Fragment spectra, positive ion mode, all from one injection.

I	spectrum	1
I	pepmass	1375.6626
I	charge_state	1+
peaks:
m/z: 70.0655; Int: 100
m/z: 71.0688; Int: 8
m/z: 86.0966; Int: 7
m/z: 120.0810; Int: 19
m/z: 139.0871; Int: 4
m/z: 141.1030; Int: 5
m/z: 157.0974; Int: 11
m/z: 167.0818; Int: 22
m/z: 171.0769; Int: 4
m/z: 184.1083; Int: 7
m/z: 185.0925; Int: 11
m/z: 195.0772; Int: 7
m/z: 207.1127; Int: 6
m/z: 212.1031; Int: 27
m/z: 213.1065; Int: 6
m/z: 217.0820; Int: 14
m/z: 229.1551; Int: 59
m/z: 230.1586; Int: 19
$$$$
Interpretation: Small ions: 167.0818 C8H11N2O2+, 157.0974 C7H13N2O2+, 120.0810 C8H10N+, 86.0966 C5H12N+, 70.0655 C4H8N+. Formula: undetermined. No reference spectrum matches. RT = 6.0 min

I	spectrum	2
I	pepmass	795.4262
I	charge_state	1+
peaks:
m/z: 69.0703; Int: 5 [C5H9+]
m/z: 70.0655; Int: 47 [C4H8N+]
m/z: 72.0811; Int: 7 [C4H10N+]
m/z: 84.0447; Int: 4 [C4H6NO+]
m/z: 86.0966; Int: 81 [C5H12N+]
m/z: 102.0550; Int: 21 [C4H8NO2+]
m/z: 116.0709; Int: 2
m/z: 133.0606; Int: 8 [C4H9N2O3+]
m/z: 197.1287; Int: 22 [C10H17N2O2+]
m/z: 213.0874; Int: 8 [C9H13N2O4+]
m/z: 225.1236; Int: 9 [C11H17N2O3+]
m/z: 230.1139; Int: 100 [C9H16N3O4+]
m/z: 326.1706; Int: 2
m/z: 329.1817; Int: 3
m/z: 354.1664; Int: 12
m/z: 439.2571; Int: 4
m/z: 467.2520; Int: 8
$$$$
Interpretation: Ion C36H59N8O12+, likely [M+H]+ of C36H58N8O12; structure open. RT = 6.1 min

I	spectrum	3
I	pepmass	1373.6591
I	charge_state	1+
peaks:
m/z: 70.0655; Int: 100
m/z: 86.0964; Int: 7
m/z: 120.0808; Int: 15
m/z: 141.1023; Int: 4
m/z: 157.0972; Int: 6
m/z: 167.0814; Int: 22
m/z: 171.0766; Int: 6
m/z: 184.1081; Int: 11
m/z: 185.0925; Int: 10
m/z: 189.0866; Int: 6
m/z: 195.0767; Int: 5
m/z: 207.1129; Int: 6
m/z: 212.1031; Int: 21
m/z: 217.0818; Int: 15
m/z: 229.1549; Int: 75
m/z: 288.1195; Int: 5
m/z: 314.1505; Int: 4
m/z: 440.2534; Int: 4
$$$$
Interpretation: Small ions: 171.0766 C7H11N2O3+, 157.0972 C7H13N2O2+, 120.0808 C8H10N+, 86.0964 C5H12N+, 70.0655 C4H8N+. Formula: undetermined. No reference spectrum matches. RT = 6.1 min

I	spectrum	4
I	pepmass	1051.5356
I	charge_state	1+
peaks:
m/z: 70.0655; Int: 81 [C4H8N+]
m/z: 127.0865; Int: 21 [C6H11N2O+]
m/z: 136.0762; Int: 8 [C8H10NO+]
m/z: 150.0922; Int: 14 [C9H12NO+]
m/z: 155.0816; Int: 35 [C7H11N2O2+]
m/z: 180.1019; Int: 35 [C10H14NO2+]
m/z: 216.1242; Int: 24
m/z: 217.1342; Int: 22 [C13H17N2O+]
m/z: 229.1551; Int: 100 [C11H21N2O3+]
m/z: 229.1764; Int: 7 [C9H21N6O+]
m/z: 245.1293; Int: 8 [C14H17N2O2+]
m/z: 286.1781; Int: 16 [C14H20N7+]
m/z: 313.1537; Int: 19
m/z: 341.1521; Int: 13
m/z: 343.1660; Int: 27
m/z: 361.1777; Int: 8
m/z: 371.1614; Int: 13
m/z: 383.2300; Int: 53
$$$$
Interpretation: Ion C52H75N8O15+, likely [M+H]+ of C52H74N8O15; structure open. RT = 6.1 min

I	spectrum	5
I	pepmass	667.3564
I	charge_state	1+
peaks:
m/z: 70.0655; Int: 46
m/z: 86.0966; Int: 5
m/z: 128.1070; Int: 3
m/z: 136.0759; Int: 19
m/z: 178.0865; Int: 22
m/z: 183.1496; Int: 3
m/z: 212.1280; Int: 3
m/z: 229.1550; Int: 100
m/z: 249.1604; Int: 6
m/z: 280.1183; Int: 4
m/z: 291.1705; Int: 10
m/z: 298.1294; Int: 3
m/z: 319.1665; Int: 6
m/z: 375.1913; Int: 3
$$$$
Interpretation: Small ions: 136.0759 C8H10NO+, 70.0655 C4H8N+. Formula: undetermined. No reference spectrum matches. RT = 6.1 min

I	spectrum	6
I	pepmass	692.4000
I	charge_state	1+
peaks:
m/z: 55.0349; Int: 6
m/z: 55.0376; Int: 5
m/z: 70.0655; Int: 87 [C4H8N+]
m/z: 72.0811; Int: 68 [C4H10N+]
m/z: 86.0966; Int: 72 [C5H12N+]
m/z: 127.0866; Int: 32 [C6H11N2O+]
m/z: 153.1912; Int: 8
m/z: 155.0817; Int: 36 [C7H11N2O2+]
m/z: 169.1329; Int: 7 [C9H17N2O+]
m/z: 185.1653; Int: 7 [C10H21N2O+]
m/z: 209.0923; Int: 11 [C10H13N2O3+]
m/z: 215.1393; Int: 100 [C10H19N2O3+]
m/z: 227.7651; Int: 7
m/z: 272.1617; Int: 33
m/z: 280.1654; Int: 15 [C14H22N3O3+]
m/z: 393.2479; Int: 9 [C19H37O8+]
m/z: 633.1805; Int: 8
$$$$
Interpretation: Ion C33H54N7O9+, likely [M+H]+ of C33H53N7O9; structure open. RT = 6.1 min.
Chance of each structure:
  CC(C)CC(NC(=O)C(NC(=O)C1CCCN1C(=O)C1CCC(=O)N1)C(C)C)C(=O)NCC(=O)N1CCCC1C(=O)NC(C(=O)O)C(C)C as [M+H]+ (in silico): 0.11
  CC(C)CC(NC(=O)C(NC(=O)C1CCCN1C(=O)C(N)CCC(=O)O)C(C)C)C(=O)NCC(=O)N1CCCC1C(=O)NC(C(=O)O)C(C)C as [M+H-H2O]+: 0.03
  CCC(C)C(NC(=O)C(NC(=O)C1CCCN1C(=O)C1CCC(=O)N1)C(C)C)C(=O)NCC(=O)N1CCCC1C(=O)NC(C(=O)O)C(C)C as [M+H]+ (in silico): 0.03
  none of these: 0.83

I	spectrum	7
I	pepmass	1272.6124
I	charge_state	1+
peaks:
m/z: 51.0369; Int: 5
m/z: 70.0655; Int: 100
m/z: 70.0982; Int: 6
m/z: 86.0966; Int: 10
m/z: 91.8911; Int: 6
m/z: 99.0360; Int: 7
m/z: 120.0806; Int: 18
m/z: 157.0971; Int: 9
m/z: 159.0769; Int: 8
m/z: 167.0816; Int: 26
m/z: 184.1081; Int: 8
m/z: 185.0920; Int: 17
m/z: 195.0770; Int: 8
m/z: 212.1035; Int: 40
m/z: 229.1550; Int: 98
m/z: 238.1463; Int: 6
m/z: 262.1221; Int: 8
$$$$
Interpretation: Small ions: 167.0816 C8H11N2O2+, 159.0769 C6H11N2O3+, 157.0971 C7H13N2O2+, 120.0806 C8H10N+, 86.0966 C5H12N+, 70.0655 C4H8N+. Formula: undetermined. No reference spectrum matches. RT = 6.1 min

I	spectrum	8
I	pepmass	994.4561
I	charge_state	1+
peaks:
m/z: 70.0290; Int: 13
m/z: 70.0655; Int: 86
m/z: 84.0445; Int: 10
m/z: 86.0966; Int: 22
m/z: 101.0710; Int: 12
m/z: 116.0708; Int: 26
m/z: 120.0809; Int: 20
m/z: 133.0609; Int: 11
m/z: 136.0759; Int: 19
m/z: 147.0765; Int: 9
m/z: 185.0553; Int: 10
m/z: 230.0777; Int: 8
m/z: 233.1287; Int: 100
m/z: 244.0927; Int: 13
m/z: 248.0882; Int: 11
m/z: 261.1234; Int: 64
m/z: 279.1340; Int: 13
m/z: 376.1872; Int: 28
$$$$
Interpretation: Small ions: 147.0765 C5H11N2O3+, 136.0759 C8H10NO+, 120.0809 C8H10N+, 116.0708 C5H10NO2+, 101.0710 C4H9N2O+, 86.0966 C5H12N+, 84.0445 C4H6NO+, 70.0655 C4H8N+, 70.0290 C3H4NO+. Formula: undetermined. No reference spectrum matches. RT = 6.2 min

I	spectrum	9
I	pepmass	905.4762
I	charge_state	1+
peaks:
m/z: 70.0655; Int: 100 [C4H8N+]
m/z: 72.0810; Int: 7 [C4H10N+]
m/z: 115.0871; Int: 3
m/z: 120.0808; Int: 46 [C8H10N+]
m/z: 141.1022; Int: 14 [C7H13N2O+]
m/z: 169.0975; Int: 15 [C8H13N2O2+]
m/z: 183.1133; Int: 7 [C9H15N2O2+]
m/z: 199.1080; Int: 37 [C9H15N2O3+]
m/z: 217.1336; Int: 38 [C13H17N2O+]
m/z: 219.1494; Int: 22 [C13H19N2O+]
m/z: 227.1028; Int: 42 [C10H15N2O4+]
m/z: 229.1181; Int: 16 [C10H17N2O4+]
m/z: 245.1306; Int: 13
m/z: 247.1460; Int: 10
m/z: 316.1662; Int: 6 [C17H22N3O3+]
m/z: 318.1824; Int: 3
m/z: 344.1815; Int: 44 [C15H26N3O6+]
m/z: 555.8339; Int: 3
$$$$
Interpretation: Likely CC(NC(=O)C(NC(=O)C(N)Cc1ccccc1)C(C)C)C(=O)N1CCCC1C(=O)NC(Cc1ccccc1)C(=O)N1CCCC1C(=O)NC(CCC(=O)O)C(=O)NC(C(=O)O)C(C)C or a close isomer (C46H64N8O11, [M+H]+). RT = 6.2 min.
Chance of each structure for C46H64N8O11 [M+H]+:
  CC(NC(=O)C(NC(=O)C(N)Cc1ccccc1)C(C)C)C(=O)N1CCCC1C(=O)NC(Cc1ccccc1)C(=O)N1CCCC1C(=O)NC(CCC(=O)O)C(=O)NC(C(=O)O)C(C)C: 0.74
  none of these: 0.26

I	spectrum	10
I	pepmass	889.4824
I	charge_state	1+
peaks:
m/z: 70.0655; Int: 100 [C4H8N+]
m/z: 72.0811; Int: 6 [C4H10N+]
m/z: 120.0809; Int: 6 [C8H10N+]
m/z: 127.0867; Int: 14 [C6H11N2O+]
m/z: 136.0758; Int: 19 [C8H10NO+]
m/z: 155.0816; Int: 27 [C7H11N2O2+]
m/z: 183.1493; Int: 5 [C10H19N2O+]
m/z: 217.1339; Int: 34 [C13H17N2O+]
m/z: 229.1550; Int: 80 [C11H21N2O3+]
m/z: 235.1443; Int: 16 [C13H19N2O2+]
m/z: 245.1288; Int: 13 [C14H17N2O2+]
m/z: 252.1340; Int: 3
m/z: 263.1393; Int: 12 [C14H19N2O3+]
m/z: 270.1452; Int: 3
m/z: 286.1764; Int: 17
m/z: 337.2246; Int: 3
m/z: 360.1919; Int: 3
m/z: 383.2294; Int: 32
$$$$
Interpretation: Tentatively CCC(C)C(NC(=O)C1CCCN1C(=O)CNC(=O)C1CCCN1C(=O)C(Cc1ccccc1)NC(=O)C1CCCN1C(=O)C(Cc1ccc(O)cc1)NC(=O)C(N)C(C)C)C(=O)O or a related isomer (C46H64N8O10, [M+H]+). Class: Carboxylic acids and derivatives. RT = 6.3 min.
Chance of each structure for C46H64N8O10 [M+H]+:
  CCC(C)C(NC(=O)C1CCCN1C(=O)CNC(=O)C1CCCN1C(=O)C(Cc1ccccc1)NC(=O)C1CCCN1C(=O)C(Cc1ccc(O)cc1)NC(=O)C(N)C(C)C)C(=O)O: 0.23
  CCC(C)C(NC(=O)C1CCCN1C(=O)CNC(=O)C1CCCN1C(=O)C(Cc1ccccc1)NC(=O)C1CCCN1C(=O)C(NC(=O)C(N)Cc1ccc(O)cc1)C(C)C)C(=O)O (in silico): 0.03
  none of these: 0.74

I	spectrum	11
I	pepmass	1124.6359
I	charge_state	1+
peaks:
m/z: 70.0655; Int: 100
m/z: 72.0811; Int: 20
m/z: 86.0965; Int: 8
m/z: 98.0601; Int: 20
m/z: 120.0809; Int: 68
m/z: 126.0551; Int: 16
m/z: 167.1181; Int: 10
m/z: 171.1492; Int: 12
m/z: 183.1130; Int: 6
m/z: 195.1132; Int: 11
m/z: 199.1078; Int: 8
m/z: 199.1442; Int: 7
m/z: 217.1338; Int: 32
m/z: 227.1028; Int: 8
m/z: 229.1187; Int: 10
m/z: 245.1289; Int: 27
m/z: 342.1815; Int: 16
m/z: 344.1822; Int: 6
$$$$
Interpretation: Small ions: 171.1492 C9H19N2O+, 167.1181 C9H15N2O+, 126.0551 C6H8NO2+, 120.0809 C8H10N+, 98.0601 C5H8NO+, 86.0965 C5H12N+, 72.0811 C4H10N+, 70.0655 C4H8N+. Formula: undetermined. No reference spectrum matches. RT = 6.3 min

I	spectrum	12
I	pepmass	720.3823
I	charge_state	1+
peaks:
m/z: 70.0655; Int: 53 [C4H8N+]
m/z: 72.0811; Int: 14 [C4H10N+]
m/z: 98.0601; Int: 7 [C5H8NO+]
m/z: 114.0915; Int: 15 [C6H12NO+]
m/z: 120.0806; Int: 3
m/z: 126.0553; Int: 7 [C6H8NO2+]
m/z: 166.0861; Int: 4
m/z: 195.1133; Int: 3
m/z: 213.1602; Int: 7 [C11H21N2O2+]
m/z: 216.1242; Int: 3
m/z: 222.1320; Int: 3
m/z: 234.1329; Int: 4 [C10H20NO5+]
m/z: 241.1554; Int: 6 [C12H21N2O3+]
m/z: 263.1394; Int: 64 [C14H19N2O3+]
m/z: 297.1808; Int: 5 [C15H25N2O4+]
m/z: 360.1923; Int: 100 [C19H26N3O4+]
m/z: 542.8524; Int: 2
m/z: 628.3081; Int: 3
$$$$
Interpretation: Tentative composition C35H54N5O11+. RT = 6.3 min

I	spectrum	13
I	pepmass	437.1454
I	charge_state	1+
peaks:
m/z: 70.0657; Int: 4
m/z: 85.0289; Int: 3
m/z: 107.0492; Int: 100 [C7H7O+]
m/z: 139.0395; Int: 3
m/z: 151.0396; Int: 5 [C8H7O3+]
m/z: 181.0500; Int: 6 [C9H9O4+]
m/z: 193.0494; Int: 12 [C10H9O4+]
m/z: 205.0506; Int: 4
m/z: 211.0609; Int: 10 [C10H11O5+]
m/z: 235.0597; Int: 12 [C12H11O5+]
m/z: 247.0616; Int: 6
m/z: 275.0921; Int: 4
m/z: 287.0914; Int: 9 [C16H15O5+ (loss of C5H10O5)]
m/z: 299.0915; Int: 4
m/z: 317.1015; Int: 10 [C17H17O6+ (loss of C4H8O4)]
m/z: 341.1019; Int: 11 [C19H17O6+ (loss of C2H8O4)]
m/z: 353.1025; Int: 10 [C20H17O6+ (loss of CH8O4)]
m/z: 365.1039; Int: 3
$$$$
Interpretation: Likely Nothofagin, O=C(CCc1ccc(O)cc1)c1c(O)cc(O)c(C2OC(CO)C(O)C(O)C2O)c1O or a close isomer (C21H24O10, [M+H]+). RT = 6.4 min.
Chance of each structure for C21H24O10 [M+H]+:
  Nothofagin, O=C(CCc1ccc(O)cc1)c1c(O)cc(O)c(C2OC(CO)C(O)C(O)C2O)c1O: 0.47
  Phloridzin, O=C(CCc1ccc(O)cc1)c1c(O)cc(O)cc1OC1OC(CO)C(O)C(O)C1O: 0.03
  none of these: 0.50

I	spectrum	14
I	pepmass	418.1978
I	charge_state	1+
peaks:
m/z: 60.0562; Int: 3
m/z: 70.0655; Int: 100 [C4H8N+]
m/z: 86.0966; Int: 2
m/z: 107.0495; Int: 13 [C7H7O+]
m/z: 112.0870; Int: 19 [C5H10N3+]
m/z: 179.0697; Int: 2
m/z: 221.0823; Int: 6
m/z: 300.0133; Int: 2
m/z: 352.1190; Int: 10
m/z: 369.1464; Int: 5 [C20H21N2O5+ (loss of CH7NO)]
m/z: 386.1715; Int: 82 [C20H24N3O5+ (loss of CH4O)]
m/z: 418.1998; Int: 3 [C21H28N3O6+ (precursor)]
$$$$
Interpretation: Tentative composition C21H28N3O6+. RT = 6.4 min

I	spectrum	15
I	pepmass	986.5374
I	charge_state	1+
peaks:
m/z: 70.0655; Int: 100 [C4H8N+]
m/z: 86.0968; Int: 7 [C5H12N+]
m/z: 116.0704; Int: 6 [C5H10NO2+]
m/z: 120.0815; Int: 7 [C8H10N+]
m/z: 127.0869; Int: 6 [C6H11N2O+]
m/z: 136.0761; Int: 24 [C8H10NO+]
m/z: 155.0817; Int: 35 [C7H11N2O2+]
m/z: 183.1494; Int: 40 [C10H19N2O+]
m/z: 211.1442; Int: 11 [C11H19N2O2+]
m/z: 217.1341; Int: 25 [C13H17N2O+]
m/z: 235.1444; Int: 18 [C13H19N2O2+]
m/z: 240.1712; Int: 10 [C12H22N3O2+]
m/z: 245.1275; Int: 12 [C12H15N5O+•]
m/z: 252.1346; Int: 12 [C12H18N3O3+]
m/z: 263.1397; Int: 11 [C14H19N2O3+]
m/z: 337.2236; Int: 32
m/z: 365.2195; Int: 14
m/z: 834.8303; Int: 6
$$$$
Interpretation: Tentatively CCC(C)C(NC(=O)C1CCCN1C(=O)CNC(=O)C1CCCN1C(=O)C(Cc1ccccc1)NC(=O)C1CCCN1C(=O)C(Cc1ccc(O)cc1)NC(=O)C(N)C(C)C)C(=O)N1CCCC1C(=O)O or a related isomer (C51H71N9O11, [M+H]+). RT = 6.4 min.
Chance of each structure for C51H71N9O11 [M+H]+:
  CCC(C)C(NC(=O)C1CCCN1C(=O)CNC(=O)C1CCCN1C(=O)C(Cc1ccccc1)NC(=O)C1CCCN1C(=O)C(Cc1ccc(O)cc1)NC(=O)C(N)C(C)C)C(=O)N1CCCC1C(=O)O: 0.35
  none of these: 0.65

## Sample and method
Acquired on: Q Exactive
Preparation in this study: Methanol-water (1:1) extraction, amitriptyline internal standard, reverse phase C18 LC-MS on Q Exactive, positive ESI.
Medium: diluted BHI
Method: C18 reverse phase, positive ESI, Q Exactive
Extract: methanol-water (1:1)
Treatment: phloretin
Run type: medium control
Setting: anaerobic
Time: 0 h
Project: Bacteroides thetaiotaomicron
Keywords: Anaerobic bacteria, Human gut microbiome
